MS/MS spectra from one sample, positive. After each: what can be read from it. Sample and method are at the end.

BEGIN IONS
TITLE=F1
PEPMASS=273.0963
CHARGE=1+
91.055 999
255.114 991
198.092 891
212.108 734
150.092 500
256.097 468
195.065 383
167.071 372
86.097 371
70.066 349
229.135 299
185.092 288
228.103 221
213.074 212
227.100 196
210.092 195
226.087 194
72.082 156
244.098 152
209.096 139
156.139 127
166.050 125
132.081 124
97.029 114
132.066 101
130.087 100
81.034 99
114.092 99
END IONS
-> Fragments with one fitting formula: 150.092 C9H12NO+, 132.066 C5H10NO3+, 130.087 C6H12NO2+, 114.092 C6H12NO+, 97.029 C5H5O2+, 91.055 C7H7+, 86.097 C5H12N+, 81.034 C5H5O+, 72.082 C4H10N+, 70.066 C4H8N+. Commonly read as 91.055 (benzyl or tropylium), 86.097 (leucine or isoleucine immonium), 70.066 (proline immonium), though other structures fit. Observed at 6.8 min.

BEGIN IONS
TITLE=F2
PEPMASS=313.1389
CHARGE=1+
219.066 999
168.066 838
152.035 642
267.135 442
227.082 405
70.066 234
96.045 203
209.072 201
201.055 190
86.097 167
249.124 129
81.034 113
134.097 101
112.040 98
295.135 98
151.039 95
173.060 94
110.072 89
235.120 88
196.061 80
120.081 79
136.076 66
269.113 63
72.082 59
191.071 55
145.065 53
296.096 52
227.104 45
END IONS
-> Ion formula probably C14H21N2O6+. A better scan would help confirm this. Estimated probability 0.85. Observed at 6.8 min.
Assigned peaks: 70.066: C4H8N+; 72.082: C4H10N+; 81.034: C5H5O+; 86.097: C5H12N+; 96.045: C5H6NO+; 112.040: C5H6NO2+; 120.081: C8H10N+; 134.097: C9H12N+; 136.076: C8H10NO+; 145.065: C10H9O+; 151.039: C8H7O3+; 152.035: C7H6NO3+; 168.066: C8H10NO3+; 173.060: C11H9O2+; 191.071: C11H11O3+; 196.061: C9H10NO4+; 201.055: C12H9O3+; 209.072: C13H9N2O+; 219.066: C12H11O4+ loss of C2H10N2O2; 227.082: C13H11N2O2+ loss of CH10O4; 227.104: C10H15N2O4+ loss of C4H6O2; 249.124: C13H17N2O3+ loss of CH2O2 + H2O; 267.135: C13H19N2O4+ loss of CH2O2

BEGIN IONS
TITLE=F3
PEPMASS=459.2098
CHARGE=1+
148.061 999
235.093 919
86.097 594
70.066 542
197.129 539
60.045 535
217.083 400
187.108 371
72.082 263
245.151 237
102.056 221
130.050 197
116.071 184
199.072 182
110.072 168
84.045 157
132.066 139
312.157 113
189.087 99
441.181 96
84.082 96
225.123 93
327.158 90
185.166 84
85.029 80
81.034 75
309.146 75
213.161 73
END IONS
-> Fragments with one fitting formula: 132.066 C5H10NO3+, 130.050 C5H8NO3+, 116.071 C5H10NO2+, 110.072 C5H8N3+, 102.056 C4H8NO2+, 86.097 C5H12N+, 85.029 C4H5O2+, 84.082 C5H10N+, 84.045 C4H6NO+, 81.034 C5H5O+, 72.082 C4H10N+, 70.066 C4H8N+, 60.045 C2H6NO+. Commonly read as 110.072 (histidine immonium), 86.097 (leucine or isoleucine immonium), 84.045 (glutamate or glutamine fragment), though other structures fit. Observed at 6.8 min.

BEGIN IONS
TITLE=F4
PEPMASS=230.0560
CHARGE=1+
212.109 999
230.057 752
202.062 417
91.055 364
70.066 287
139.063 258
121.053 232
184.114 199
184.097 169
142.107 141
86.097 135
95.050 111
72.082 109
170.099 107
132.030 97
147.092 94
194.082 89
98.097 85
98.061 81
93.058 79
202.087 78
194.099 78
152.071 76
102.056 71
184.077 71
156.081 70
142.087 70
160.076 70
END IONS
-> Precursor loses CO to 202.062. Fragments with one fitting formula: 152.071 C8H10NO2+, 98.061 C5H8NO+, 95.050 C6H7O+, 91.055 C7H7+. Commonly read as 91.055 (benzyl or tropylium), though other structures fit. Observed at 6.8 min.

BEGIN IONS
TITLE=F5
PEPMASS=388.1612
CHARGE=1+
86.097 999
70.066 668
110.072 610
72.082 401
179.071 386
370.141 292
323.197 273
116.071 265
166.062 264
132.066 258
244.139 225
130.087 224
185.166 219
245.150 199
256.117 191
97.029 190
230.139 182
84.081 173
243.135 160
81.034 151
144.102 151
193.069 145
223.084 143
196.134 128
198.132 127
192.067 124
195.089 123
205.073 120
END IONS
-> Formula candidates: C18H22N5O5+ 0.21. Fragments with one fitting formula: 132.066 C5H10NO3+, 130.087 C6H12NO2+, 116.071 C5H10NO2+, 110.072 C5H8N3+, 97.029 C5H5O2+, 86.097 C5H12N+, 84.081 C5H10N+, 81.034 C5H5O+, 72.082 C4H10N+, 70.066 C4H8N+. Commonly read as 110.072 (histidine immonium), 86.097 (leucine or isoleucine immonium), 84.081 (lysine or pipecolate immonium), though other structures fit. Observed at 6.8 min.

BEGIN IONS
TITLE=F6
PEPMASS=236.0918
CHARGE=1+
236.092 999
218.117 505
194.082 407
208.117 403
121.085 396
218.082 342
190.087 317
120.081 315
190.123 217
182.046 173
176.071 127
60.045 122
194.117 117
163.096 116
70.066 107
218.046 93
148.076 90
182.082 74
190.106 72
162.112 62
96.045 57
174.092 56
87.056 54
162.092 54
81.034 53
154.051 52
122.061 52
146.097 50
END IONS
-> Ion formula probably C12H14NO4+. Estimated probability 0.81. Observed at 6.8 min.
Assigned peaks: 60.045: C2H6NO+; 70.066: C4H8N+; 81.034: C5H5O+; 96.045: C5H6NO+; 120.081: C8H10N+; 122.061: C7H8NO+; 146.097: C10H12N+ loss of C2H2O4; 148.076: C9H10NO+ loss of C3H4O3; 154.051: C7H8NO3+ loss of C5H6O; 162.092: C10H12NO+ loss of C2H2O3; 174.092: C11H12NO+ loss of CH2O3; 176.071: C10H10NO2+ loss of C2H4O2; 182.046: C8H8NO4+ loss of C4H6; 182.082: C9H12NO3+ loss of C3H2O; 190.087: C11H12NO2+ loss of CH2O2; 194.082: C10H12NO3+ loss of C2H2O; 218.082: C12H12NO3+ loss of H2O; 236.092: C12H14NO4+ precursor

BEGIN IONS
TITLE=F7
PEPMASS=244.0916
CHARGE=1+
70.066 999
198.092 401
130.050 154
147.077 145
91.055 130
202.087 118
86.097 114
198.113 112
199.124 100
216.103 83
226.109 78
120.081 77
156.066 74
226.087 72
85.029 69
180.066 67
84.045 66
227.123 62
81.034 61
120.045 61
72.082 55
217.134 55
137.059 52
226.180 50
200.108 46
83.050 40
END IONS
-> Fragments with one fitting formula: 156.066 C7H10NO3+, 147.077 C5H11N2O3+, 130.050 C5H8NO3+, 91.055 C7H7+, 85.029 C4H5O2+, 84.045 C4H6NO+, 81.034 C5H5O+. Observed at 6.8 min.

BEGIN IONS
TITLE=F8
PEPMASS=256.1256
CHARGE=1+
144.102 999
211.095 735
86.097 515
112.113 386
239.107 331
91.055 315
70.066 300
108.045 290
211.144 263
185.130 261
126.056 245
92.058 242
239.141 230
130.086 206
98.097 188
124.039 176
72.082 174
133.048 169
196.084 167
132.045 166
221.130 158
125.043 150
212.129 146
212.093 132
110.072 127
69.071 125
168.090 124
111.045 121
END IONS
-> Fragments with one fitting formula: 144.102 C7H14NO2+, 98.097 C6H12N+, 86.097 C5H12N+, 70.066 C4H8N+. Commonly read as 86.097 (leucine or isoleucine immonium), 70.066 (proline immonium), though other structures fit. Observed at 6.8 min.

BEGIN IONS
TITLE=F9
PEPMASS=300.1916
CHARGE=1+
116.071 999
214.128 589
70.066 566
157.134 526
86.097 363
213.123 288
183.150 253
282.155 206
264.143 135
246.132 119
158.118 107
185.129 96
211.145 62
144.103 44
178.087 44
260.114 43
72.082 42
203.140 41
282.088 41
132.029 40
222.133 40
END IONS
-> Ion formula probably C14H26N3O4+. Class: Carboxylic acids and derivatives. Estimated probability 0.57. Observed at 6.8 min.
Assigned peaks: 70.066: C4H8N+; 72.082: C4H10N+; 86.097: C5H12N+; 116.071: C5H10NO2+; 132.029: C4H6NO4+; 144.103: C7H14NO2+; 157.134: C8H17N2O+; 158.118: C8H16NO2+; 183.150: C10H19N2O+; 185.129: C9H17N2O2+; 203.140: C9H19N2O3+ loss of C5H7NO; 211.145: C11H19N2O2+ loss of C3H7NO2; 213.123: C10H17N2O3+ loss of C4H9NO
Chance of each structure for C14H25N3O4 [M+H]+: Leu-Ala-Pro, CC(C)CC(N)C(=O)NC(C)C(=O)N1CCCC1C(=O)O (0.14); Ala-Ile-Pro, CCC(C)C(NC(=O)C(C)N)C(=O)N1CCCC1C(=O)O (0.10); Ile-Ala-Pro, CCC(C)C(N)C(=O)NC(C)C(=O)N1CCCC1C(=O)O (0.08); Ala-Leu-Pro, CC(C)CC(NC(=O)C(C)N)C(=O)N1CCCC1C(=O)O (0.06); other (0.62)

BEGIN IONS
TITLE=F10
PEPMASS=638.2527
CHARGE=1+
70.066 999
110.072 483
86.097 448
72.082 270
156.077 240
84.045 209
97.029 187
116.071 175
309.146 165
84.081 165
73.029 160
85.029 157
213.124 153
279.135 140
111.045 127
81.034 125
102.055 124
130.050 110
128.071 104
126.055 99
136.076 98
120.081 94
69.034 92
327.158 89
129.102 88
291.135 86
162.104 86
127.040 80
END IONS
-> Formula candidates: C33H40N3O8S+ 0.27. Fragments with one fitting formula: 156.077 C6H10N3O2+, 136.076 C8H10NO+, 130.050 C5H8NO3+, 128.071 C6H10NO2+, 127.040 C6H7O3+, 126.055 C6H8NO2+, 120.081 C8H10N+, 116.071 C5H10NO2+, 111.045 C6H7O2+, 110.072 C5H8N3+, 102.055 C4H8NO2+, 97.029 C5H5O2+, 86.097 C5H12N+, 85.029 C4H5O2+, 84.081 C5H10N+, 84.045 C4H6NO+, 81.034 C5H5O+, 73.029 C3H5O2+, 72.082 C4H10N+, 70.066 C4H8N+, 69.034 C4H5O+. Commonly read as 110.072 (histidine immonium), 86.097 (leucine or isoleucine immonium), 84.081 (lysine or pipecolate immonium), though other structures fit. Observed at 6.8 min.

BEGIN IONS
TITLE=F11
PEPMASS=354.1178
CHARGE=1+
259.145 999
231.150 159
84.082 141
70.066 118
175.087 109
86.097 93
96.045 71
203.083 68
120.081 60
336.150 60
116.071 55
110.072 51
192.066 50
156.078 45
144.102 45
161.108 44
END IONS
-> Fragments with one fitting formula: 120.081 C8H10N+, 116.071 C5H10NO2+, 110.072 C5H8N3+, 96.045 C5H6NO+, 86.097 C5H12N+, 84.082 C5H10N+, 70.066 C4H8N+. Observed at 6.7 min.

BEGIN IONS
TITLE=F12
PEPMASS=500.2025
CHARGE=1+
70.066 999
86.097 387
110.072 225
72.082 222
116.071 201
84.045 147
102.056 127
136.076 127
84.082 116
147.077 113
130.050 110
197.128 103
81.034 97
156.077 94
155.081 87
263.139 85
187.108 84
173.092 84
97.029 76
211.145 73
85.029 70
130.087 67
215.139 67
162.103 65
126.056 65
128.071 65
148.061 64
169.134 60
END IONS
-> Formula candidates: C25H30N3O8+ 0.41. Fragments with one fitting formula: 173.092 C7H13N2O3+, 162.103 C9H12N3+, 156.077 C6H10N3O2+, 148.061 C5H10NO4+, 147.077 C5H11N2O3+, 130.087 C6H12NO2+, 130.050 C5H8NO3+, 128.071 C6H10NO2+, 126.056 C6H8NO2+, 116.071 C5H10NO2+, 110.072 C5H8N3+, 102.056 C4H8NO2+, 97.029 C5H5O2+, 86.097 C5H12N+, 85.029 C4H5O2+, 84.082 C5H10N+, 84.045 C4H6NO+, 81.034 C5H5O+, 72.082 C4H10N+, 70.066 C4H8N+. Commonly read as 110.072 (histidine immonium), 86.097 (leucine or isoleucine immonium), 70.066 (proline immonium), though other structures fit. Observed at 6.8 min.

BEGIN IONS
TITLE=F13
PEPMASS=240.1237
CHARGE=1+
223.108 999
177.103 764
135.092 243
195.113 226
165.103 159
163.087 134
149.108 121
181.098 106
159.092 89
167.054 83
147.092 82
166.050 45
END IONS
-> Ion formula probably C12H18NO4+. A better scan would help confirm this. Much of the strong signal is not assigned to this ion. Observed at 6.8 min.

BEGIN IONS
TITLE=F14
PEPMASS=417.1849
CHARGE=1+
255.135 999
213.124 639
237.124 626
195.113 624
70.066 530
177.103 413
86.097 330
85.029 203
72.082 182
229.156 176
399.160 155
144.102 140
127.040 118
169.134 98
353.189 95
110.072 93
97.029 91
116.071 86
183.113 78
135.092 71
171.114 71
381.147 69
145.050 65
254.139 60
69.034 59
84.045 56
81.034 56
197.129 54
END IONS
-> Formula candidates: C22H29N2O4S+ 0.12. Fragments with one fitting formula: 171.114 C8H15N2O2+, 144.102 C7H14NO2+, 135.092 C8H11N2+, 127.040 C6H7O3+, 116.071 C5H10NO2+, 110.072 C5H8N3+, 97.029 C5H5O2+, 86.097 C5H12N+, 85.029 C4H5O2+, 84.045 C4H6NO+, 81.034 C5H5O+, 72.082 C4H10N+, 70.066 C4H8N+, 69.034 C4H5O+. Commonly read as 86.097 (leucine or isoleucine immonium), 70.066 (proline immonium), though other structures fit. Observed at 6.8 min.

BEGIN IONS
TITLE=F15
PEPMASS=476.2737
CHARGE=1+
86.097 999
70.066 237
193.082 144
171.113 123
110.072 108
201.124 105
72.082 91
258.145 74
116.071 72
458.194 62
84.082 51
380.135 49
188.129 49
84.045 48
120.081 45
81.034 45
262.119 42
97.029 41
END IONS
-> Fragments with one fitting formula: 171.113 C8H15N2O2+, 116.071 C5H10NO2+, 110.072 C5H8N3+, 86.097 C5H12N+, 84.082 C5H10N+, 72.082 C4H10N+, 70.066 C4H8N+. Commonly read as 86.097 (leucine or isoleucine immonium), 70.066 (proline immonium), though other structures fit. Observed at 6.8 min.

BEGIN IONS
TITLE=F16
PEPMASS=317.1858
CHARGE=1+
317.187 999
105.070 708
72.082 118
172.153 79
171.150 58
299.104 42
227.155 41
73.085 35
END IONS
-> Formula candidates: C18H25N2O3+ 0.88. Top candidate: [M+H]+ of C18H24N2O3. Under C18H25N2O3+: peaks explained: 227.155 C15H19N2+, 171.150 C9H19N2O+, 105.070 C8H9+, 72.082 C4H10N+. Observed at 6.8 min.

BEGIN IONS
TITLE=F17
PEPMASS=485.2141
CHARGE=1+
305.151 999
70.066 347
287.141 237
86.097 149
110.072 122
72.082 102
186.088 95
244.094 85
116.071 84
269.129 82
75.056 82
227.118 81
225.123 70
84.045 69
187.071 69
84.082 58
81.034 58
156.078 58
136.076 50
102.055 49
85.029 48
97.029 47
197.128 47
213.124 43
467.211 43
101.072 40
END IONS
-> Likely formula C22H32N2O10 ([M+H]+, ion C22H33N2O10+). Estimated probability 0.72. Observed at 6.8 min.
Assigned peaks: 70.066: C4H8N+; 72.082: C4H10N+; 75.056: C2H7N2O+; 81.034: C5H5O+; 84.045: C4H6NO+; 84.082: C5H10N+; 85.029: C4H5O2+; 86.097: C5H12N+; 97.029: C5H5O2+; 101.072: C4H9N2O+; 102.055: C4H8NO2+; 116.071: C5H10NO2+; 136.076: C8H10NO+; 187.071: C7H11N2O4+; 213.124: C10H17N2O3+; 287.141: C16H19N2O3+; 305.151: C16H21N2O4+

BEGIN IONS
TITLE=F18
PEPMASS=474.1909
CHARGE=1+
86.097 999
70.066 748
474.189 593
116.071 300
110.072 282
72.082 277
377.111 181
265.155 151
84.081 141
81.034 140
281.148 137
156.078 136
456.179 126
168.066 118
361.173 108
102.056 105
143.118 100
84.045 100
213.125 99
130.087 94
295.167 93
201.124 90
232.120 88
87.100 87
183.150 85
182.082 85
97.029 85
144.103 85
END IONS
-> Fragments with one fitting formula: 168.066 C8H10NO3+, 144.103 C7H14NO2+, 130.087 C6H12NO2+, 116.071 C5H10NO2+, 110.072 C5H8N3+, 102.056 C4H8NO2+, 97.029 C5H5O2+, 86.097 C5H12N+, 84.081 C5H10N+, 84.045 C4H6NO+, 81.034 C5H5O+, 72.082 C4H10N+, 70.066 C4H8N+. Commonly read as 110.072 (histidine immonium), 86.097 (leucine or isoleucine immonium), 70.066 (proline immonium), though other structures fit. Observed at 6.8 min.

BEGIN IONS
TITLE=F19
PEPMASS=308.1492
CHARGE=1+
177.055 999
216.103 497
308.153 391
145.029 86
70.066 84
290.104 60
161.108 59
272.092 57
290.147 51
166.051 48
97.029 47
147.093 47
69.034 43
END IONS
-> Likely formula C16H21NO5 ([M+H]+, ion C16H22NO5+). Estimated probability 0.81. Observed at 6.7 min.
Assigned peaks: 69.034: C4H5O+; 70.066: C4H8N+; 97.029: C5H5O2+; 145.029: C9H5O2+; 166.051: C8H8NO3+; 177.055: C10H9O3+; 216.103: C13H14NO2+ loss of C3H8O3; 308.153: C16H22NO5+ precursor
Chance of each structure for C16H21NO5 [M+H]+: COc1cc(C=CC(=O)NC(CC(C)C)C(=O)O)ccc1O (0.13); COC(=O)C(NC(=O)C=Cc1ccc(O)c(OC)c1)C(C)C (0.04); other (0.83)

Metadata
Source given for the study: cereal vinegar sediment (food)
MS platform: Q Exactive HF-X
Sample: extract: 80% methanol; material: cereal vinegar sediment; method: positive mode, HSS T3, Q Exactive HF-X
Dataset: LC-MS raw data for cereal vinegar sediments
